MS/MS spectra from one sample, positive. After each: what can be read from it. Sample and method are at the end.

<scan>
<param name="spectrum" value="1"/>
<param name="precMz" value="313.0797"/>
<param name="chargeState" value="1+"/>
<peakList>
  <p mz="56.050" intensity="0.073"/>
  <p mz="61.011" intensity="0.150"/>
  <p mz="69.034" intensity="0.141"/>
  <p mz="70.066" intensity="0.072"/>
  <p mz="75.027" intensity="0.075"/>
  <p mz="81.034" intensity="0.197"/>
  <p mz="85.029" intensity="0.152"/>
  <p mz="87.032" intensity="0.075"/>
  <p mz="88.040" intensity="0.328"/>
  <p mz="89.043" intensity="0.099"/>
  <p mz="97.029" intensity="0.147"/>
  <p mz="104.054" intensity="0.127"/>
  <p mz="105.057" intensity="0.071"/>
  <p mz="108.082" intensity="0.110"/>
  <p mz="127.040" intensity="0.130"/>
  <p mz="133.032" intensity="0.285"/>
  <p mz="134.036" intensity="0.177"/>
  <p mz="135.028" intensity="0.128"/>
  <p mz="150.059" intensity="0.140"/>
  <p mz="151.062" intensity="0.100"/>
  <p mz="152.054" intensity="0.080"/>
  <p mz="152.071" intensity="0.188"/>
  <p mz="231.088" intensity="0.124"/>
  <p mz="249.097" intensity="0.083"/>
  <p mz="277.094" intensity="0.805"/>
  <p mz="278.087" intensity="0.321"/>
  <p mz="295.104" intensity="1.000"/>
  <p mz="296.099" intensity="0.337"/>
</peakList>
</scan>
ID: Small ions: 152.071 C8H10NO2+, 97.029 C5H5O2+, 88.040 C3H6NO2+, 85.029 C4H5O2+, 81.034 C5H5O+. It comes off at 1.0 min.

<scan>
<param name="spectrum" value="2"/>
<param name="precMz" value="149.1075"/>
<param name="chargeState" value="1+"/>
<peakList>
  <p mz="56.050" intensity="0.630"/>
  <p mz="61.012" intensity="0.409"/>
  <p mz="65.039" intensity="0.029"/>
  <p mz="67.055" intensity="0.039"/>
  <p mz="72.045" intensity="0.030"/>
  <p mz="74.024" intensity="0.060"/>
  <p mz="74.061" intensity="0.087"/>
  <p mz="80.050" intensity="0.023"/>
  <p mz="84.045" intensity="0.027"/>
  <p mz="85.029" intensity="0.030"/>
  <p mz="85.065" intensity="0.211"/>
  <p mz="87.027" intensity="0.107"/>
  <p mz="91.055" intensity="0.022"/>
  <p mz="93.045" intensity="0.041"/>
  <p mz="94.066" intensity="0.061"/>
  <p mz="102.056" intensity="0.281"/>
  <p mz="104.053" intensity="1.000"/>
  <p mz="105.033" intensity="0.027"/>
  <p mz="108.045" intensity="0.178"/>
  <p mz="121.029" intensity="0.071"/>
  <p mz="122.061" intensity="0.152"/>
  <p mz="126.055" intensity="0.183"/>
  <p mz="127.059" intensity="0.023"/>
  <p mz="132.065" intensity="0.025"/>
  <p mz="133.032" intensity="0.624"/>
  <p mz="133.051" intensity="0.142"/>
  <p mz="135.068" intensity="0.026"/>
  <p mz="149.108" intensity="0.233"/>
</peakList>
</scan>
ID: Ion formula probably C9H13N2+. Another ion of the same compound would help confirm this. Much of the strong signal is not assigned to this ion. It comes off at 1.0 min.

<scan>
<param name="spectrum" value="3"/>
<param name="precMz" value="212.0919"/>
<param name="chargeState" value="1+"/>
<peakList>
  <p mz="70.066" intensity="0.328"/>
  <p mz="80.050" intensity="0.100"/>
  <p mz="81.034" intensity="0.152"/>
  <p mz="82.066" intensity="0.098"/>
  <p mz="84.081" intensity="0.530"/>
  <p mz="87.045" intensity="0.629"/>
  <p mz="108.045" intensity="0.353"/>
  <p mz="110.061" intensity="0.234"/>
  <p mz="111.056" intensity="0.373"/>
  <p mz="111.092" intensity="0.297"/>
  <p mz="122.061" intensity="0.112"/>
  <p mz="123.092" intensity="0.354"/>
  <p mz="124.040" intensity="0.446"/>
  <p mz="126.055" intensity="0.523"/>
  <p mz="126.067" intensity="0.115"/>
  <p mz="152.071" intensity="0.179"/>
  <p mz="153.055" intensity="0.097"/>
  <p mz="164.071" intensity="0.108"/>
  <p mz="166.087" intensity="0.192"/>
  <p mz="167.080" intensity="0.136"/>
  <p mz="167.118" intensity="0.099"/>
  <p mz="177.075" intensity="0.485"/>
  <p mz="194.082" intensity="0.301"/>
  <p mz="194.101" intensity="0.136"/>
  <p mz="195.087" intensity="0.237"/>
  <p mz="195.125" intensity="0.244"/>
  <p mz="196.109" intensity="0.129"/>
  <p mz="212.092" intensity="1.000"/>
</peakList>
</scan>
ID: Fragment formulas: 126.055 C6H8NO2+, 87.045 C4H7O2+, 84.081 C5H10N+. Likely formula C10H13NO4 ([M+H]+, ion C10H14NO4+). Estimated probability 0.78. It comes off at 1.0 min.

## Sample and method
Species: Cyrtopodium glutiniferum
Acquired on: Q Exactive Plus
Preparation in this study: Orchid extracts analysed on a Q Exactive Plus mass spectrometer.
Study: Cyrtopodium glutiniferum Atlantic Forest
